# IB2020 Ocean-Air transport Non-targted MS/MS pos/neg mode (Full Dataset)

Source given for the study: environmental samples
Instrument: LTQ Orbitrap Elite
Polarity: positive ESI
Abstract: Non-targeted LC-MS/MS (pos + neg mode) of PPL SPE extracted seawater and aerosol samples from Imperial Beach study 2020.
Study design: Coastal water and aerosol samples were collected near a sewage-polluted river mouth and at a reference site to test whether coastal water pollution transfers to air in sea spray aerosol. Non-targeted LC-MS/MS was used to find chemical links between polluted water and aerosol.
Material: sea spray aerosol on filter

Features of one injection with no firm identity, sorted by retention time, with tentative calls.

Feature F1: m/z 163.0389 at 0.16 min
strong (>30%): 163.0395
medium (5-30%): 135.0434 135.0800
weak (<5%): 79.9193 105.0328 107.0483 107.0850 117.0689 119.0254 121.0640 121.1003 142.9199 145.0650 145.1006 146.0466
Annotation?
Losses from the precursor: CO to 135.0434. Ion formula probably C9H7O3+. Possibly formed in the source.

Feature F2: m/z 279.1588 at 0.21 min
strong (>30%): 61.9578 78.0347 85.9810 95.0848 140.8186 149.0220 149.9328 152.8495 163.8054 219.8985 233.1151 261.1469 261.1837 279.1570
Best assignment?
Ion formula probably C16H23O4+. This scan alone may not settle the call.

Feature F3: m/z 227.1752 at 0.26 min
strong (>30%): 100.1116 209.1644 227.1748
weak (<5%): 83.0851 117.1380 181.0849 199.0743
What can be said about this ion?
Losses from the precursor: H2O to 209.1644. Main product ions: 209.1644 C12H21N2O+, 100.1116 C6H14N+. [M+H]+ of C12H22N2O2; best candidate, uncertain: 1,8-diazacyclotetradecane-2,7-dione, O=C1CCCCC(=O)NCCCCCCN1. Estimated probability 0.64.
Structure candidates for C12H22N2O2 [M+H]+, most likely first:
- 1,8-diazacyclotetradecane-2,7-dione, O=C1CCCCC(=O)NCCCCCCN1: 0.64
- other: 0.36

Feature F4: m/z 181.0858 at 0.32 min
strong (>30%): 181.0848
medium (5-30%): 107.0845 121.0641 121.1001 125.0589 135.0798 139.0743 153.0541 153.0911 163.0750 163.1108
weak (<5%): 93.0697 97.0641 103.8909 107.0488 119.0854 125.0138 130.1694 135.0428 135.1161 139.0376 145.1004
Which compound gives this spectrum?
Losses from the precursor: H2O to 163.0750, CO to 153.0911, C2H2O to 139.0743, CH2O2 to 135.0798. Likely formula C10H12O3 ([M+H]+, ion C10H13O3+). Estimated probability 0.83.

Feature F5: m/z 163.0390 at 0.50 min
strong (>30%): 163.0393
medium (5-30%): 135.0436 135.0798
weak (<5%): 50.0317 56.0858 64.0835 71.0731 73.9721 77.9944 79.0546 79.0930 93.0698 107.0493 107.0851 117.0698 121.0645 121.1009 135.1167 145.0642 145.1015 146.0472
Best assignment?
Losses from the precursor: CO to 135.0436. Ion formula probably C9H7O3+. Possibly formed in the source.

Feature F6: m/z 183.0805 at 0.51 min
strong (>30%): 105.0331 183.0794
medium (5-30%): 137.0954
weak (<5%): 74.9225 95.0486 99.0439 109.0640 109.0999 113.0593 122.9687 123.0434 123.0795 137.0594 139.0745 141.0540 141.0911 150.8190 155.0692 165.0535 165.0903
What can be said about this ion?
Losses from the precursor: C6H6 to 105.0331. Likely Benzophenone, O=C(c1ccccc1)c1ccccc1 (C13H10O, [M+H]+). Class: Benzene and substituted derivatives. Estimated probability 0.84.
Structure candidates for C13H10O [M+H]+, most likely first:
- Benzophenone, O=C(c1ccccc1)c1ccccc1: 0.84
- other: 0.16

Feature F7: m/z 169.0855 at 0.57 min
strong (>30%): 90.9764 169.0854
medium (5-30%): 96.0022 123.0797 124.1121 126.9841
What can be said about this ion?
Losses from the precursor: CH2O2 to 123.0797. Ion formula probably C9H13O3+.

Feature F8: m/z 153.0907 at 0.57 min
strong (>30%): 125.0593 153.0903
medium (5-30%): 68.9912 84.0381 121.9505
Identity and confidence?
Losses from the precursor: C2H4 to 125.0593. Likely formula C9H12O2 ([M+H]+, ion C9H13O2+).

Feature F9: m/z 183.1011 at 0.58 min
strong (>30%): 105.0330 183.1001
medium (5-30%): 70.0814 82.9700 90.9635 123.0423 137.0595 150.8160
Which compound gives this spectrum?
Losses from the precursor: C2H6O to 137.0595. Likely formula C10H14O3 ([M+H]+, ion C10H15O3+). Estimated probability 0.87.
Structure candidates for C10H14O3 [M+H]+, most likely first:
- 2-Ethoxy-4-(methoxymethyl)phenol, CCOc1cc(COC)ccc1O: 0.27
- 5-hydroxymethyl-2-isopropoxyphenol, CC(C)Oc1ccc(CO)cc1O: 0.08
- CCOC(O)=C1C=CC=C1COC: 0.08
- other: 0.57

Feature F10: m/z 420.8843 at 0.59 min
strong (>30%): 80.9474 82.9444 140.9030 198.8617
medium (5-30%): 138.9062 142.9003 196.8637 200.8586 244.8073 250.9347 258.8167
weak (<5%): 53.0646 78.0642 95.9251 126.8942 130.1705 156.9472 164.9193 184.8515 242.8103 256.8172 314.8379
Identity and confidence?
Reads as inorganic or metal-containing ion. Estimated probability 0.80.

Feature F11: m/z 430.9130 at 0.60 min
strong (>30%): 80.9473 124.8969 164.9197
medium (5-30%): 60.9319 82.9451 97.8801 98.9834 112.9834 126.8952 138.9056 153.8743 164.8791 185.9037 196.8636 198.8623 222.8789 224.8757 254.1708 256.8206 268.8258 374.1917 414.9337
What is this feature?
Reads as inorganic or metal-containing ion. Estimated probability 0.80.

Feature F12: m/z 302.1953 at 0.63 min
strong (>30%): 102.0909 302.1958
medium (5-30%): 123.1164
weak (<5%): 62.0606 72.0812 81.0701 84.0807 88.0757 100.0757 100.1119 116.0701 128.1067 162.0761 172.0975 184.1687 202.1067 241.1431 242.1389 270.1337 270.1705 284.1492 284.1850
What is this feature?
Fragment formulas: 123.1164 C9H15+, 102.0909 C5H12NO+. [M+H]+ of C15H27NO5; best candidate, uncertain: CC1(C)CC(OC(=O)CCC(=O)O)CC(C)(C)N1CCO. Estimated probability 0.64.
Structure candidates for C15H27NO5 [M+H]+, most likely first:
- CC1(C)CC(OC(=O)CCC(=O)O)CC(C)(C)N1CCO: 0.64
- CC1(C)CC(O)CC(C)(C)N1CCOC(=O)CCC(=O)O: 0.05
- CCON1C(C)(C)CC(OC(=O)CCC(=O)O)CC1(C)C: 0.04
- CC(O)N1C(C)(C)CC(OC(=O)CCC(=O)O)CC1(C)C: 0.03
- other: 0.24

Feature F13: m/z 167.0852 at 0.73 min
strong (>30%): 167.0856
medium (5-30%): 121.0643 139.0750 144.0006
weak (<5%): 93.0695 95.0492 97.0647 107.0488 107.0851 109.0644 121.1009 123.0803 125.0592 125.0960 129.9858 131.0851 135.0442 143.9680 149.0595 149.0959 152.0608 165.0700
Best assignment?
Ion formula probably C13H11+. Possibly formed in the source.

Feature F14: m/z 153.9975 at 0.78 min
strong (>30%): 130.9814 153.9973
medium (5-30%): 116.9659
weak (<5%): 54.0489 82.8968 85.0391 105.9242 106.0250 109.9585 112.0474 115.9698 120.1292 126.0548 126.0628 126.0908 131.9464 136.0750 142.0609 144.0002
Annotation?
Reads as inorganic or metal-containing ion. Estimated probability 0.80.

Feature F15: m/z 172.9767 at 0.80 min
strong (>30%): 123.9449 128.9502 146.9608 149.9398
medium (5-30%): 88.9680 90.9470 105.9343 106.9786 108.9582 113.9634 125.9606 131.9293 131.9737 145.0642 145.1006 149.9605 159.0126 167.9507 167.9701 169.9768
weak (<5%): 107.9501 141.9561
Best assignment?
Reads as inorganic or metal-containing ion. Estimated probability 0.80.

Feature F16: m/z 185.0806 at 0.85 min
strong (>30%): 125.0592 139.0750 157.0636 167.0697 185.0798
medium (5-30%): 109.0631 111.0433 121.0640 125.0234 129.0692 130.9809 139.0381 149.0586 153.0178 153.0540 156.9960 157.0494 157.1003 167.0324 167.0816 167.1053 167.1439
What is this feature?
Losses from the precursor: H2O to 167.0697, CH4O to 153.0540, CH2O2 to 139.0750, C2H4O2 to 125.0592. Likely formula C9H12O4 ([M+H]+, ion C9H13O4+).

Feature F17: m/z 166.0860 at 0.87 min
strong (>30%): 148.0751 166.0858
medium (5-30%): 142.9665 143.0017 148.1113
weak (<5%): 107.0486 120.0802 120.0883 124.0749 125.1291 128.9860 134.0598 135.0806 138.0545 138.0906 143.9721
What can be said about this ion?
Losses from the precursor: H2O to 148.0751. Peaks explained: 148.0751 C9H10NO+, 138.0545 C7H8NO2+, 120.0802 C8H10N+. Likely formula C9H11NO2 ([M+H]+, ion C9H12NO2+). Estimated probability 0.87.

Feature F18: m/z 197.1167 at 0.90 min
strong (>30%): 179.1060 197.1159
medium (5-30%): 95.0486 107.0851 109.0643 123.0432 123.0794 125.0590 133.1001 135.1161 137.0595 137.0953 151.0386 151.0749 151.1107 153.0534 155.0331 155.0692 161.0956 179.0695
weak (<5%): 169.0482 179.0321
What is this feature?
Losses from the precursor: H2O to 179.1060, 2 H2O to 161.0956, C2H6O to 151.0749, C2H4O2 to 137.0953. Fragment formulas: 179.1060 C11H15O2+, 161.0956 C11H13O+, 151.0749 C9H11O2+, 137.0953 C9H13O+, 137.0595 C8H9O2+, 135.1161 C10H15+. [M+H]+ of C11H16O3; probably Loliolide, CC1(C)CC(O)CC2(C)OC(=O)C=C12 or a near isomer. Class: Benzofurans. Estimated probability 0.80.
Structure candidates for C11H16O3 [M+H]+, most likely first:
- Loliolide, CC1(C)CC(O)CC2(C)OC(=O)C=C12: 0.42
- other: 0.58

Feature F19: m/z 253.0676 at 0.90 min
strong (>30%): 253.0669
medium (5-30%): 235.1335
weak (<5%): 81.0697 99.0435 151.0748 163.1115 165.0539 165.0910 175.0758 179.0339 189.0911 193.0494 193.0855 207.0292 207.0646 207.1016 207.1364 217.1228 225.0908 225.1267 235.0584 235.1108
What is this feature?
Ion formula probably C10H14NaO6+. This scan alone may not settle the call.

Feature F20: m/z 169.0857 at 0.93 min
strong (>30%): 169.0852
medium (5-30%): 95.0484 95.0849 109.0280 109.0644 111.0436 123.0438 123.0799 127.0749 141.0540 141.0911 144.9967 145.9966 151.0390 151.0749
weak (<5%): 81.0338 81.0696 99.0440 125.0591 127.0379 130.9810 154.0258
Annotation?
Losses from the precursor: H2O to 151.0749, C2H4 to 141.0540, C2H2O to 127.0749, CH2O2 to 123.0799. Likely formula C9H12O3 ([M+H]+, ion C9H13O3+). Estimated probability 0.79.

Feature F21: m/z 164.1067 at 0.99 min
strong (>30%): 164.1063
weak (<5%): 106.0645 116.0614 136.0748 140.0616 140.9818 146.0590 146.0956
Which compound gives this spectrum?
Losses from the precursor: H2O to 146.0956, C2H4 to 136.0748. Likely formula C10H13NO ([M+H]+, ion C10H14NO+).

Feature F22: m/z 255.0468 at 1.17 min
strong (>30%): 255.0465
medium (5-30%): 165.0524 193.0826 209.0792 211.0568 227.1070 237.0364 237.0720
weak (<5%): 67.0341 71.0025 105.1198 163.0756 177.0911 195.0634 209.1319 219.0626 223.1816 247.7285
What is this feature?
Losses from the precursor: H2O to 237.0364, CO2 to 211.0568. Formula: undetermined. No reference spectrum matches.
